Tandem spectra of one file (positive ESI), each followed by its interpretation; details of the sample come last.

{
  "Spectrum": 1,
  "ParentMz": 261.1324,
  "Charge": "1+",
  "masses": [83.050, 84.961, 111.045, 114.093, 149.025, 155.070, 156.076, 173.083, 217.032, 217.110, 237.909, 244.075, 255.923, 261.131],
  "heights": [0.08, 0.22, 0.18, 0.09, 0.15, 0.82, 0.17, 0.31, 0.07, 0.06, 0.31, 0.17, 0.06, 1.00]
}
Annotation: Likely magnesium adduct ion: MgC12H19N3O2+. Confidence 0.65. RT 85 s.

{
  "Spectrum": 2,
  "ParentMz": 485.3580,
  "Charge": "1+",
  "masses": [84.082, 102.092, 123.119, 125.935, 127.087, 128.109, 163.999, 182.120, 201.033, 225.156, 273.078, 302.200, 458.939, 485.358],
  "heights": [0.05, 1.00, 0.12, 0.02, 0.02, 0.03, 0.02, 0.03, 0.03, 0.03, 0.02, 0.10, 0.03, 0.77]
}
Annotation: Likely CC1(C)CC(OC(=O)CCC(=O)OC2CC(C)(C)N(CCO)C(C)(C)C2)CC(C)(C)N1CCO (C26H48N2O6, [M+H]+). Confidence 0.71. RT 96 s.
Candidates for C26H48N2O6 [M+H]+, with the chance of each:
  71% CC1(C)CC(OC(=O)CCC(=O)OC2CC(C)(C)N(CCO)C(C)(C)C2)CC(C)(C)N1CCO
  4% CCON1C(C)(C)CC(OC(=O)CCC(=O)OC2CC(C)(C)N(OCC)C(C)(C)C2)CC1(C)C
  25% none of these
Peaks:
  84.082 C5H10N+ tetrahydropyridinium (piperidine type)
  102.092 C5H12NO+
  485.358 C26H49N2O6+ (precursor)

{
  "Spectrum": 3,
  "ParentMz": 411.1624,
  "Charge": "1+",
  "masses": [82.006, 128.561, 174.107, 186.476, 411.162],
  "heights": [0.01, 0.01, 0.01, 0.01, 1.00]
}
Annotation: Tentative composition C16H23N6O7+. This scan alone may not settle the call. RT 93 s.

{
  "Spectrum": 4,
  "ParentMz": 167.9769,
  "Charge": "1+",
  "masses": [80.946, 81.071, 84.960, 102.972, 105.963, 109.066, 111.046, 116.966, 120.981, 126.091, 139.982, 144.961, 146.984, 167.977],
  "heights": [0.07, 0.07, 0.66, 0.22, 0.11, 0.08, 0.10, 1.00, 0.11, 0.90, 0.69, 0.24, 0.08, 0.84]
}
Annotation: Likely inorganic or metal-containing ion. Confidence 0.80. RT 83 s.

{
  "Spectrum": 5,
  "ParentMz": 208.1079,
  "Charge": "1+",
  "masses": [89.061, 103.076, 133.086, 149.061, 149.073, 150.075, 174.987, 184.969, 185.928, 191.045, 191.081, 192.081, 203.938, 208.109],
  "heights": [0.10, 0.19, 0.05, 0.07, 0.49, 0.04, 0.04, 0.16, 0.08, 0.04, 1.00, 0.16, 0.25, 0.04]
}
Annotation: Tentative composition C10H14N3O2+. This scan alone may not settle the call. Confidence 0.87. RT 84 s.
Peaks:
  103.076 C5H11O2+
  149.061 C9H9O2+
  191.081 C10H11N2O2+
  208.109 C10H14N3O2+ (precursor)

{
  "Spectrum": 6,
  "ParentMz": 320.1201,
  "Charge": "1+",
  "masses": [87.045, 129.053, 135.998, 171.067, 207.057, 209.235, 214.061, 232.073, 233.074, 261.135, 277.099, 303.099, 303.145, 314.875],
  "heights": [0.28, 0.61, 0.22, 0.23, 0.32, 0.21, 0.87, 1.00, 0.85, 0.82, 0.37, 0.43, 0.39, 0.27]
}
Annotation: By mass alone: 87.045 C4H7O2+. RT 95 s.

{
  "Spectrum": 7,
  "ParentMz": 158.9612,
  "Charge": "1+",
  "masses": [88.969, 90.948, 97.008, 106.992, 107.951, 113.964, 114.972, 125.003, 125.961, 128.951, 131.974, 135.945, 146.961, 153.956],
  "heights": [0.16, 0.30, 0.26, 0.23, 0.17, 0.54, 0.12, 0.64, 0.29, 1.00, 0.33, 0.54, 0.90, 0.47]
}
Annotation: Likely inorganic or metal-containing ion. Confidence 0.80. RT 79 s.

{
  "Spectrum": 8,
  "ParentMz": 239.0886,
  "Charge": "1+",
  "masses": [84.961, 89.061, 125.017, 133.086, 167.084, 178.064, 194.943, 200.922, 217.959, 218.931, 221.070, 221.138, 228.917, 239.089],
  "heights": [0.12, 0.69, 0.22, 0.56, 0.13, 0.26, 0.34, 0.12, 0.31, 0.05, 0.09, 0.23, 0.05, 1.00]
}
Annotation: Tentative composition C10H16NaO5+. This ion alone may not settle the call. RT 93 s.

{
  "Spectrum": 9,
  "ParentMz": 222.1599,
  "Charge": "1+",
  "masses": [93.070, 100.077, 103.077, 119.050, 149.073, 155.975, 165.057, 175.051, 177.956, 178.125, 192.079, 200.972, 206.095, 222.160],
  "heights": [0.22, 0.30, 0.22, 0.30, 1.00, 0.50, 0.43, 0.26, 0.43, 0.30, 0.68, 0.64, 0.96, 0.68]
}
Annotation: C12H20N3O+; most likely C12H19N3O as [M+H]+. No structure assigned. Much of the strong signal is not assigned to this ion. RT 78 s.

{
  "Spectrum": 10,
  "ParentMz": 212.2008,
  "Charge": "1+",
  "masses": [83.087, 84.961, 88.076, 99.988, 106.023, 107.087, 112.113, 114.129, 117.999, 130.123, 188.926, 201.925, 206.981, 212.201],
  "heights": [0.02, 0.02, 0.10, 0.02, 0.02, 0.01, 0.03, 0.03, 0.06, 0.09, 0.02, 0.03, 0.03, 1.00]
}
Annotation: C13H26NO+; most likely C13H25NO as [M+H]+. No structure assigned. RT 93 s.

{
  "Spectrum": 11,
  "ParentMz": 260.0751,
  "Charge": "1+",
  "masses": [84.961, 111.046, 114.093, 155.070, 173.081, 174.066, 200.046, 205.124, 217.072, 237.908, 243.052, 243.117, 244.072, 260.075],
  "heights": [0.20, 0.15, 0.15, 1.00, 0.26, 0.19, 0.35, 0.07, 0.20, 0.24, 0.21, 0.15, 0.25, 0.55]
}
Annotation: Tentative composition C9H11N5NaO3+. This scan alone may not settle the call. RT 89 s.

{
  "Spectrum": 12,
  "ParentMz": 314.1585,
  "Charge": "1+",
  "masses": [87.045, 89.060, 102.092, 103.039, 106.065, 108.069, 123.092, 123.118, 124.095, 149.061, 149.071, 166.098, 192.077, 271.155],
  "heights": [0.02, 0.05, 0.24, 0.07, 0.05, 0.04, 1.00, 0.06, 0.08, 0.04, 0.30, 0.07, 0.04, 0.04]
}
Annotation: Tentative composition C15H24NO6+. This spectrum alone may not be enough to confirm it. Much of the strong signal is not assigned to this ion. RT 97 s.

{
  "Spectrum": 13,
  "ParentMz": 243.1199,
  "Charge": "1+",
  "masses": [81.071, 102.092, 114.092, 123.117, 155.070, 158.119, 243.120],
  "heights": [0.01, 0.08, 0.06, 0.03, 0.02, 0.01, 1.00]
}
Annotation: The ion is C10H20NaO5+. This ion alone may not settle the call. RT 88 s.

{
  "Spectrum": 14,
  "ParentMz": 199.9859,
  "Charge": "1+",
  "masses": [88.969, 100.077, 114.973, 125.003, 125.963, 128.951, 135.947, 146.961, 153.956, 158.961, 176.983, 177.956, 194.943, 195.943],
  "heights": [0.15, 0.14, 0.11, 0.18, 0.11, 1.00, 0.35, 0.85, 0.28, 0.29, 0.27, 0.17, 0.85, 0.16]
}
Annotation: Likely inorganic or metal-containing ion. Confidence 0.80. RT 88 s.

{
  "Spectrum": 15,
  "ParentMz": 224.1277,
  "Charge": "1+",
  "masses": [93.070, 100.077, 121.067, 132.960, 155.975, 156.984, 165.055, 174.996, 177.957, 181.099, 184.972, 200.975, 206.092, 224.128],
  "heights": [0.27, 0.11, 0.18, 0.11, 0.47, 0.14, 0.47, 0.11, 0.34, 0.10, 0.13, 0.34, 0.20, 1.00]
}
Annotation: Tentative composition C12H18NO3+. This scan alone may not settle the call. RT 91 s.

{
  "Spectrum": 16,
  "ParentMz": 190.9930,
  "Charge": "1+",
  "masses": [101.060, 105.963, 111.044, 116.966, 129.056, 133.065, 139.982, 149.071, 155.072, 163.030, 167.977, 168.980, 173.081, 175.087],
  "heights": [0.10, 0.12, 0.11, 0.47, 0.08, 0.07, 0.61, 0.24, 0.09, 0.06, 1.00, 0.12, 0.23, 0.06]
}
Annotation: Likely inorganic or metal-containing ion. Confidence 0.80. RT 80 s.

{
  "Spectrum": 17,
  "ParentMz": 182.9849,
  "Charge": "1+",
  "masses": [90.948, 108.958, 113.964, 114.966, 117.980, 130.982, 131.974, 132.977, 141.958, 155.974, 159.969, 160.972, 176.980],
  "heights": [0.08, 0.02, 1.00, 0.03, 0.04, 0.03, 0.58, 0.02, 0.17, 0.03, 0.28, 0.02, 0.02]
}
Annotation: Likely inorganic or metal-containing ion. Confidence 0.80. RT 79 s.

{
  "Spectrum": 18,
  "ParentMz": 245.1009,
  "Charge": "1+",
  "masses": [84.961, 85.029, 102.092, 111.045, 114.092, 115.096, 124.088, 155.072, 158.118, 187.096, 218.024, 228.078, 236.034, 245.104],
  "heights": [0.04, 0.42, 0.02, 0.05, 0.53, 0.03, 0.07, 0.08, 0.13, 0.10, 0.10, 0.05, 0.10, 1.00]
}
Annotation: By mass alone: 85.029 C4H5O2+. Formula candidates: C10H14N4NaO2+ 0.08. RT 96 s.

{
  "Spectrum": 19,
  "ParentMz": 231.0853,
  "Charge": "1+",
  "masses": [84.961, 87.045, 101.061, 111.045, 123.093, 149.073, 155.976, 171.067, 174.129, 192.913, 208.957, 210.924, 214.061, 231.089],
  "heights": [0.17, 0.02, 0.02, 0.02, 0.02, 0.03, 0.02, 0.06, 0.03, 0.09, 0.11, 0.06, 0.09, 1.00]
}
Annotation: By mass alone: 123.093 C7H11N2+, 87.045 C4H7O2+. RT 95 s.

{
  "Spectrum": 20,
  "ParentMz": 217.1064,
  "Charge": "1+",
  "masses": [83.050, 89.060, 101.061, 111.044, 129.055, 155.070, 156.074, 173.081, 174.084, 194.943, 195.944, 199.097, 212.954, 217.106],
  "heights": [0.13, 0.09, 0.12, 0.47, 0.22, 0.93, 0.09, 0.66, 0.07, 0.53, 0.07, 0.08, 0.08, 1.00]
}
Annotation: Tentatively Lactone G (AA-DEG), O=C1CCCCC(=O)OCCOCCO1 (C10H16O5, [M+H]+). This scan alone may not settle the call. Confidence 0.56. RT 89 s.
Candidates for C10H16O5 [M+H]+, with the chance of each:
  56% Lactone G (AA-DEG), O=C1CCCCC(=O)OCCOCCO1
  44% none of these
Peaks:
  83.050 C5H7O+
  89.060 C4H9O2+
  101.061 C5H9O2+
  111.044 C6H7O2+
  129.055 C6H9O3+
  173.081 C8H13O4+
  199.097 C10H15O4+
  217.106 C10H17O5+ (precursor)

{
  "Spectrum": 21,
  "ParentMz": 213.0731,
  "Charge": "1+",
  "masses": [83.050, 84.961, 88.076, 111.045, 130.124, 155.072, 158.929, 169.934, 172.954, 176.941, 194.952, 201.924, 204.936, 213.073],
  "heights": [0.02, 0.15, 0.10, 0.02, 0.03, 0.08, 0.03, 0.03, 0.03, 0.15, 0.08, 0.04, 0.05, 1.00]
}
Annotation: Tentative composition C8H14NaO5+. This scan alone may not settle the call. RT 80 s.

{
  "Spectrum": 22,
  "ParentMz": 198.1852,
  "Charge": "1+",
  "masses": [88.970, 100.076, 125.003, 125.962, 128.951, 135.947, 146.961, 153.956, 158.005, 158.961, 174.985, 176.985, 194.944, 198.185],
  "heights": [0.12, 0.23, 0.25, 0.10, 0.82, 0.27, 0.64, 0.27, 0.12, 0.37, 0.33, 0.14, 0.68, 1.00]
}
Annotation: Tentative composition C12H24NO+. This scan alone may not settle the call. Much of the strong signal is not assigned to this ion. RT 90 s.

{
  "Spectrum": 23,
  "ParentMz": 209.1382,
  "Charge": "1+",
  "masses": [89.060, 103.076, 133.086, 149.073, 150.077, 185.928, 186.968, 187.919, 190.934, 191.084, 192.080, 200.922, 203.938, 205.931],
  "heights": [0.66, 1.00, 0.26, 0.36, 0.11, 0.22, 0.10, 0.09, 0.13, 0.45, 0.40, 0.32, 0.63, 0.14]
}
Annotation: [M+H]+ of C9H20O5; a weak lead is COCCOCCOCCOCCO or something close to it. Much of the strong signal is not assigned to this ion. RT 82 s.

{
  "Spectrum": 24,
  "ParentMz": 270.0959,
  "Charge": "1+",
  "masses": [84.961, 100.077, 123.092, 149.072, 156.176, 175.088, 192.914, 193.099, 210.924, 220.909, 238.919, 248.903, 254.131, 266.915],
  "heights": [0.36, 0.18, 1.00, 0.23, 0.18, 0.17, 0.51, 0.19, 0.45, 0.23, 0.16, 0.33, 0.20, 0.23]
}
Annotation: By mass alone: 123.092 C7H11N2+. RT 93 s.

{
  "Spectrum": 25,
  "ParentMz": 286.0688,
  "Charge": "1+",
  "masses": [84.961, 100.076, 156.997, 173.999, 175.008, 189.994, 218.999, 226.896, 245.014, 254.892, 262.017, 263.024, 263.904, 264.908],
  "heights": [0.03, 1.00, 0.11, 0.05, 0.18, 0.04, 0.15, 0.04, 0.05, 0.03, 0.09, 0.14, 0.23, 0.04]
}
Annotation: Likely inorganic or metal-containing ion. This scan alone may not settle the call. Confidence 0.77. RT 82 s.

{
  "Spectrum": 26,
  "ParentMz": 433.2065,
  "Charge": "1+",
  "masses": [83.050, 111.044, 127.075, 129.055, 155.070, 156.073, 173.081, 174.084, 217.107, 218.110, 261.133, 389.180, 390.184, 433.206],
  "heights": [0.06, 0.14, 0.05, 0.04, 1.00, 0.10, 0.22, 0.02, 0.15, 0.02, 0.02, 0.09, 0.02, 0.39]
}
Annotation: Tentatively 1,4,7,14,17,20-hexaoxacyclohexacosane-8,13,21,26-tetrone, O=C1CCCCC(=O)OCCOCCOC(=O)CCCCC(=O)OCCOCCO1 (C20H32O10, [M+H]+). Likely class: Carboxylic acids and derivatives. Confidence 0.67. RT 85 s.
Candidates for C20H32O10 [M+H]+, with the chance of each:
  67% 1,4,7,14,17,20-hexaoxacyclohexacosane-8,13,21,26-tetrone, O=C1CCCCC(=O)OCCOCCOC(=O)CCCCC(=O)OCCOCCO1
  33% none of these
Peaks:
  83.050 C5H7O+
  111.044 C6H7O2+
  127.075 C7H11O2+
  129.055 C6H9O3+
  173.081 C8H13O4+
  217.107 C10H17O5+
  389.180 C18H29O9+
  433.206 C20H33O10+ (precursor)

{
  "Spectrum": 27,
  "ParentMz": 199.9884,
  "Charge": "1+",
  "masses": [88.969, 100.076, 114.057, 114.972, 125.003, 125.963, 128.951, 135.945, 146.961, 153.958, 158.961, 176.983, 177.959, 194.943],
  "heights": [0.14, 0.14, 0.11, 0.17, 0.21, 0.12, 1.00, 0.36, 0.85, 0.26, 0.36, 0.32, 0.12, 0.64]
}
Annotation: Likely inorganic or metal-containing ion. Confidence 0.80. RT 95 s.

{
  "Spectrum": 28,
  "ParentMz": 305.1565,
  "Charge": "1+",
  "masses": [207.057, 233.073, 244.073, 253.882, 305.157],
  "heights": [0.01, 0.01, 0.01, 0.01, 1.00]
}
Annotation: Tentative composition C12H26NaO7+. This scan alone may not settle the call. RT 97 s.

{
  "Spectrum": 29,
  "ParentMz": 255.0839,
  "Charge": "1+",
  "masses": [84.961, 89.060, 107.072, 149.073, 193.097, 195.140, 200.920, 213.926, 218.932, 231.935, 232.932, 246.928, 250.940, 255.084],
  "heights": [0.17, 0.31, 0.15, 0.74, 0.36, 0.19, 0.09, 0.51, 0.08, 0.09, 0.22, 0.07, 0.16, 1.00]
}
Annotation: Tentative composition C10H16NaO6+. This ion alone may not settle the call. Much of the strong signal is not assigned to this ion. RT 90 s.

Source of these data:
Organism or sample type: Homo sapiens
Instrument: Q Exactive
Study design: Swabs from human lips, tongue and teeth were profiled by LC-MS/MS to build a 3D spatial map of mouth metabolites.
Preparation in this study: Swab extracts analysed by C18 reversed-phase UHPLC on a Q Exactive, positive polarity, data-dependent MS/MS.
Method: C18 RP-UHPLC, Q Exactive, positive mode
Material: mouth swab
Study: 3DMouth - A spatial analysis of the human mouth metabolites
